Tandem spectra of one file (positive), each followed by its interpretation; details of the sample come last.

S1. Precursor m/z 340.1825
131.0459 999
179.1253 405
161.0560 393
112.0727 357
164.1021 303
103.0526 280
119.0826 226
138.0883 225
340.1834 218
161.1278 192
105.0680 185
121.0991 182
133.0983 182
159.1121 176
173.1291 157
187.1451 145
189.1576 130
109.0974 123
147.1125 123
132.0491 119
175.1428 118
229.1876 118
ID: Not annotated. Elutes at 9.3 min.

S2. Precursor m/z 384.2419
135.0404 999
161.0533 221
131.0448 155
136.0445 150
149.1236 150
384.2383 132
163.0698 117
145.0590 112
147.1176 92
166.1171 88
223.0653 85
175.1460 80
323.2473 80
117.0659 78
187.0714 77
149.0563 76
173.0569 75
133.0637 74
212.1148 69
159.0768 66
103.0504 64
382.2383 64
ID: Low-mass fragments fit 147.1176 C11H15+, 145.0590 C5H9N2O3+. Elutes at 11.0 min.

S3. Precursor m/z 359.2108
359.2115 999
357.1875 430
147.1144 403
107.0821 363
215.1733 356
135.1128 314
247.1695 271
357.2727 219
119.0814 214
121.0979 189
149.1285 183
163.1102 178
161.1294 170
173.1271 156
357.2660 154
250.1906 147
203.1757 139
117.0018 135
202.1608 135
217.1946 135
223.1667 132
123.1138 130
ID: Unknown. Elutes at 9.1 min.

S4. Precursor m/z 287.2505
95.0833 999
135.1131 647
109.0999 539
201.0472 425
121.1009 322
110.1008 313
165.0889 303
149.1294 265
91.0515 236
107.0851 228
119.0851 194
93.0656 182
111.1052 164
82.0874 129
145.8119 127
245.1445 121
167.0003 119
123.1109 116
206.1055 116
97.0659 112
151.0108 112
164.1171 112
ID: No confident match or formula. Elutes at 9.1 min.

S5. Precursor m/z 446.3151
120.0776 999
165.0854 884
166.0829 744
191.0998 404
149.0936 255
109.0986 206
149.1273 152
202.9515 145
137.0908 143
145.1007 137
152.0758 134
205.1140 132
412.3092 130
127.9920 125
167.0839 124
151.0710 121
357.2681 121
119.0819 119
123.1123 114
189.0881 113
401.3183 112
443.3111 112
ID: Low-mass fragments fit 149.1273 C6H17N2O2+, 145.1007 C11H13+. Elutes at 10.9 min.

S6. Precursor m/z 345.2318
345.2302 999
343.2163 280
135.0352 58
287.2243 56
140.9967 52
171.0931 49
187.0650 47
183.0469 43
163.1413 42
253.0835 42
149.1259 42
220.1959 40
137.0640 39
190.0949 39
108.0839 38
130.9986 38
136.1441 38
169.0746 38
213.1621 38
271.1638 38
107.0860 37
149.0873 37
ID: Low-mass fragments fit 107.0860 C8H11+. Elutes at 9.5 min.

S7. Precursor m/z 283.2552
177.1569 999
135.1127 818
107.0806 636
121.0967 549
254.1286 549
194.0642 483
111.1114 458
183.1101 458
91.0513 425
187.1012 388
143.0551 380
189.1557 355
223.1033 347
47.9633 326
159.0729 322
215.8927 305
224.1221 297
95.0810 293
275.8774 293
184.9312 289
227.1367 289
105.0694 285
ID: Unassigned. Elutes at 11.1 min.

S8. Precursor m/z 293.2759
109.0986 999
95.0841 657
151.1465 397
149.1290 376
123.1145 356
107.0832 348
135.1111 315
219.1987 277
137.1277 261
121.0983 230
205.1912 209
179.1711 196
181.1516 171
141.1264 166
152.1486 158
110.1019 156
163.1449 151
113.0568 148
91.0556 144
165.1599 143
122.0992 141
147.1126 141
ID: Unknown. Elutes at 10.2 min.

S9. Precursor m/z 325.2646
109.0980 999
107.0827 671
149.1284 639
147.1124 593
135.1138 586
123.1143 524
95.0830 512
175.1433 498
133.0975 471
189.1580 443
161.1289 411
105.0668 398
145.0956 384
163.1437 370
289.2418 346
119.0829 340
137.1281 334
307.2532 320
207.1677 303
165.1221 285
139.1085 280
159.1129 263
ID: Neutral losses: H2O to 307.2532, 2 H2O to 289.2418. Elutes at 9.7 min.

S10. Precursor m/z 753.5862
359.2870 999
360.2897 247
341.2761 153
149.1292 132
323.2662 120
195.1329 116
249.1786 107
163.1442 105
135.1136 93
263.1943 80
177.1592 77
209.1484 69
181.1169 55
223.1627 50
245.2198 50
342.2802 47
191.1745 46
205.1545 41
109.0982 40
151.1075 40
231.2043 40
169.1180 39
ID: Ranked ion formulas (unconfirmed): C41H83N2NaO6P+ (97% of fragment height). Elutes at 10.0 min.

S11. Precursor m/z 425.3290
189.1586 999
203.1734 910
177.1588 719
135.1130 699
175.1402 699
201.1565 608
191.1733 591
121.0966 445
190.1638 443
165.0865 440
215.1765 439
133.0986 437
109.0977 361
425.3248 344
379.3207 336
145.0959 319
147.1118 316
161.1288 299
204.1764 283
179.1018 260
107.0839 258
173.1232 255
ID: Neutral losses: CH2O2 to 379.3207. Low-mass fragments fit 147.1118 C6H15N2O2+, 145.0959 C6H13N2O2+. Elutes at 10.9 min.

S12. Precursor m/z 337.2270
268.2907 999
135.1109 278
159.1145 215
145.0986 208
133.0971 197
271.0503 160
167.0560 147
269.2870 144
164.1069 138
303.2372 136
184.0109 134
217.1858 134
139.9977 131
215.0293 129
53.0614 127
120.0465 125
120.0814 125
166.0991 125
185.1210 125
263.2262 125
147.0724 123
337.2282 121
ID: Neutral losses: H2S to 303.2372, C2H2O3 to 263.2262. Low-mass fragments fit 120.0814 C8H10N+. Elutes at 9.8 min.

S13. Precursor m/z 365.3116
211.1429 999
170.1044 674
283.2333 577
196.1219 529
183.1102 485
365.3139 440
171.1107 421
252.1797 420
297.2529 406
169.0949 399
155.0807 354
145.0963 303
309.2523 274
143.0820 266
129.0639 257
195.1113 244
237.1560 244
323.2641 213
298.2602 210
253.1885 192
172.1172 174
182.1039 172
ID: Neutral losses: C3H6 to 323.2641. Low-mass fragments fit 145.0963 C6H13N2O2+. Elutes at 9.4 min.

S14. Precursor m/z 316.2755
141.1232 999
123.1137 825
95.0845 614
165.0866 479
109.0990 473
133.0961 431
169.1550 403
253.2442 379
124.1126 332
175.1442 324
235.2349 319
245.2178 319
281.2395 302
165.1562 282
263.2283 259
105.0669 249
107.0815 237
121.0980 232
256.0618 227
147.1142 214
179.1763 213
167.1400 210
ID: Neutral losses: H2O + NH3 to 281.2395. Low-mass fragments fit 124.1126 C8H14N+. Elutes at 10.8 min.

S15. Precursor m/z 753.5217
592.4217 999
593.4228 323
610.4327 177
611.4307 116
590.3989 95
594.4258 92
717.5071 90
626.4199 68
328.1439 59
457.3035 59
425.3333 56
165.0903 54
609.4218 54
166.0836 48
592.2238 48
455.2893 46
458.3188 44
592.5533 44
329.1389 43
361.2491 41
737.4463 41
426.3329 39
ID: Ranked ion formulas (unconfirmed): C41H74N2O8P+ (96% of fragment height). Elutes at 11.0 min.

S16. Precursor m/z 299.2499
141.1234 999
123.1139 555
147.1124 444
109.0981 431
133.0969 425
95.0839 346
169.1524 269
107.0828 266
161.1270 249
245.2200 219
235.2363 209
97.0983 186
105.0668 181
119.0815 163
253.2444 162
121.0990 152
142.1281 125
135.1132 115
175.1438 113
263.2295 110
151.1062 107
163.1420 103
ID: Neutral losses: 2 H2O to 263.2295, CH2O2 to 253.2444. Elutes at 10.7 min.

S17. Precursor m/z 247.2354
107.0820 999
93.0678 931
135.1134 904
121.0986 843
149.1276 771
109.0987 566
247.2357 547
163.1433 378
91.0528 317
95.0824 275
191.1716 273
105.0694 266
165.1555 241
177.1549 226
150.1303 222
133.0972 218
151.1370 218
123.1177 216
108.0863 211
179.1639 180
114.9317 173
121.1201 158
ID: Neutral losses: C4H8 to 191.1716. Low-mass fragments fit 149.1276 C6H17N2O2+. Elutes at 10.4 min.

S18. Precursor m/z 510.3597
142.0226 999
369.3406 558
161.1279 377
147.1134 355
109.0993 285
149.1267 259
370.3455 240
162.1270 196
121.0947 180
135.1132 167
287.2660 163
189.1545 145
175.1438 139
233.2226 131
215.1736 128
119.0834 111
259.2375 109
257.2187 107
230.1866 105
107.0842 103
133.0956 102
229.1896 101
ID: Neutral losses: C2H8NO4P to 369.3406. Low-mass fragments fit 162.1270 C11H16N+, 149.1267 C6H17N2O2+, 133.0956 C5H13N2O2+. Elutes at 11.0 min.

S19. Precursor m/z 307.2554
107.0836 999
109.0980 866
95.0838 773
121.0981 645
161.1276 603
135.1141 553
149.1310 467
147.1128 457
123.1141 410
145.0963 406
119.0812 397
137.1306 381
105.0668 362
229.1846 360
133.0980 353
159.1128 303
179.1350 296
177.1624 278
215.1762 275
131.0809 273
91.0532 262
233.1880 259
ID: No confident match or formula. Elutes at 9.7 min.

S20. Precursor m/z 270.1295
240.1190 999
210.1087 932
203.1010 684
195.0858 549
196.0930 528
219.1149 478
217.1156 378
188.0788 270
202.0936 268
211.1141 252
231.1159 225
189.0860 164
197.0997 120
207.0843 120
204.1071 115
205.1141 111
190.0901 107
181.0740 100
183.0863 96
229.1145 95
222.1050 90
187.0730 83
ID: Neutral losses: CH2O to 240.1190, C2H4O2 to 210.1087. Elutes at 10.1 min.

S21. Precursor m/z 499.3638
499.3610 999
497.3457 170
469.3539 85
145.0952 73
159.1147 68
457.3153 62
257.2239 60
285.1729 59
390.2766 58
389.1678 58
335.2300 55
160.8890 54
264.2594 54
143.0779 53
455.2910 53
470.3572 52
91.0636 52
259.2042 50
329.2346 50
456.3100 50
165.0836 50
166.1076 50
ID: Neutral losses: CH2O to 469.3539, C3H6 to 457.3153. Elutes at 9.5 min.

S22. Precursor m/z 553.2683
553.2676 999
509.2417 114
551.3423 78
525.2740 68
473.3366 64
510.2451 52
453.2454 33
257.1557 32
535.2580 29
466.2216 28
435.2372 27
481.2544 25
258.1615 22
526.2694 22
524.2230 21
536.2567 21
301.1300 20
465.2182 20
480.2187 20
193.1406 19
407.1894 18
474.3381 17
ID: Neutral losses: H2O to 535.2580, CO to 525.2740. Elutes at 10.2 min.

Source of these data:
Organisms in the study include: Homo sapiens, Rattus norvegicus
Acquired on: maXis
Preparation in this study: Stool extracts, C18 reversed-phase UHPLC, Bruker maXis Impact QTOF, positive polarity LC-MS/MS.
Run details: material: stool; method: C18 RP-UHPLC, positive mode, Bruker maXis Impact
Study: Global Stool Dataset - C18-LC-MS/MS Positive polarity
